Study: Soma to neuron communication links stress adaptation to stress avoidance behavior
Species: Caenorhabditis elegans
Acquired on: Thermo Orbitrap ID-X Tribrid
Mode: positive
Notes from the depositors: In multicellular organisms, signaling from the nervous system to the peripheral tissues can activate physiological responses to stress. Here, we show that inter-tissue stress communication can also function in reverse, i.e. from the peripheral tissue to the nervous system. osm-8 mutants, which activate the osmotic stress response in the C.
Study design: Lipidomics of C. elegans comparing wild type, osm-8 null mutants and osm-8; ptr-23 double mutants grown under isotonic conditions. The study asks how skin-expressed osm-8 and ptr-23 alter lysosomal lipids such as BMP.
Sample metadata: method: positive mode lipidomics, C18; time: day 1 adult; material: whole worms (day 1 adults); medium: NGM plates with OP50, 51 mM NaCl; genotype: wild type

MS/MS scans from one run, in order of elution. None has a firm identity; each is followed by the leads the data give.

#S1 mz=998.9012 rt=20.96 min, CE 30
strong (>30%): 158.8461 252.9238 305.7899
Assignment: Ion formula probably C64H118NO6+. The selected precursor is its M+2 isotope peak.

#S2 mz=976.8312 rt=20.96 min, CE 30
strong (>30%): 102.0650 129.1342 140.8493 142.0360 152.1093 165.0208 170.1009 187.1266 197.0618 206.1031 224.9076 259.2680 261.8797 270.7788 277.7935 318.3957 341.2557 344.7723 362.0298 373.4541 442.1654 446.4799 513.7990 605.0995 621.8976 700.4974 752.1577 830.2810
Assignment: Ion formula probably C63H110NO6+. Much of the strong signal is not assigned to this ion.

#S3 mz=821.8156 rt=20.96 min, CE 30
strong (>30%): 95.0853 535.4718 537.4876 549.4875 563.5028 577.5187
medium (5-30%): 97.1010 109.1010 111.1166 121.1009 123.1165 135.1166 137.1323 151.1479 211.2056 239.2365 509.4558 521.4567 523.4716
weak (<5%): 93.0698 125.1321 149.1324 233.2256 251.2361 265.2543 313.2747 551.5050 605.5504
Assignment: Low-mass fragments fit 151.1479 C11H19+, 137.1323 C10H17+, 135.1166 C10H15+, 123.1165 C9H15+, 121.1009 C9H13+, 111.1166 C8H15+, 109.1010 C8H13+, 97.1010 C7H13+, 95.0853 C7H11+.

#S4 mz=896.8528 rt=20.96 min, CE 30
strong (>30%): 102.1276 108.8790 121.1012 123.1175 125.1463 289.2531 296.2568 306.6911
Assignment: Ion formula probably C56H112NO6+. The selected precursor is its M+2 isotope peak. Confidence 0.54.

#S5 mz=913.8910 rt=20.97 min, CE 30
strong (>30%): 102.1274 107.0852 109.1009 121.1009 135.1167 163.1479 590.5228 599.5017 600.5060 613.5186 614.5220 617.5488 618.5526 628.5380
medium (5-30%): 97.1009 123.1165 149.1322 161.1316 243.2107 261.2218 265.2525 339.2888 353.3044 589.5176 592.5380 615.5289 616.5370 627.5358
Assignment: Low-mass fragments fit 163.1479 C12H19+, 149.1322 C11H17+, 135.1167 C10H15+, 123.1165 C9H15+, 121.1009 C9H13+, 109.1009 C8H13+, 107.0852 C8H11+, 102.1274 C6H16N+, 97.1009 C7H13+. The spectrum may be mixed.

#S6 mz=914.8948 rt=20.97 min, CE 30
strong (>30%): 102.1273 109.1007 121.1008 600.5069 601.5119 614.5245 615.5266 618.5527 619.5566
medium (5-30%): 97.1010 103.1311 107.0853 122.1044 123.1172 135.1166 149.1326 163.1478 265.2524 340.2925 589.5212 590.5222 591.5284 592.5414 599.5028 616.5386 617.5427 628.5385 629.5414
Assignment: Low-mass fragments fit 163.1478 C12H19+, 149.1326 C11H17+, 135.1166 C10H15+, 121.1008 C9H13+, 109.1007 C8H13+, 107.0853 C8H11+, 102.1273 C6H16N+, 97.1010 C7H13+. The spectrum may be mixed.

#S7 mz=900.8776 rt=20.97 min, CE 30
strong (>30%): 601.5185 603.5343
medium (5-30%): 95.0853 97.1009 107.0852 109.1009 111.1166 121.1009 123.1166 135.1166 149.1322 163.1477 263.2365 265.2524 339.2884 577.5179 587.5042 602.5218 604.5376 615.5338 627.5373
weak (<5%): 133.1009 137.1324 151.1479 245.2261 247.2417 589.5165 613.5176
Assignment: Low-mass fragments fit 163.1477 C12H19+, 149.1322 C11H17+, 135.1166 C10H15+, 123.1166 C9H15+, 121.1009 C9H13+, 111.1166 C8H15+, 109.1009 C8H13+, 107.0852 C8H11+, 97.1009 C7H13+, 95.0853 C7H11+. The spectrum may be mixed.

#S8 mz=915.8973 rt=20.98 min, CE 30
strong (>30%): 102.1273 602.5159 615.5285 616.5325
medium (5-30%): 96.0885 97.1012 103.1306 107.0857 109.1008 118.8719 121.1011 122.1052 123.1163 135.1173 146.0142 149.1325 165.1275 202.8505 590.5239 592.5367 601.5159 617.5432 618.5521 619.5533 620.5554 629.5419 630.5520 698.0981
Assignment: Low-mass fragments fit 165.1275 C11H17O+, 149.1325 C11H17+, 123.1163 C9H15+, 121.1011 C9H13+, 109.1008 C8H13+, 107.0857 C8H11+, 102.1273 C6H16N+, 97.1012 C7H13+. The spectrum may be mixed.
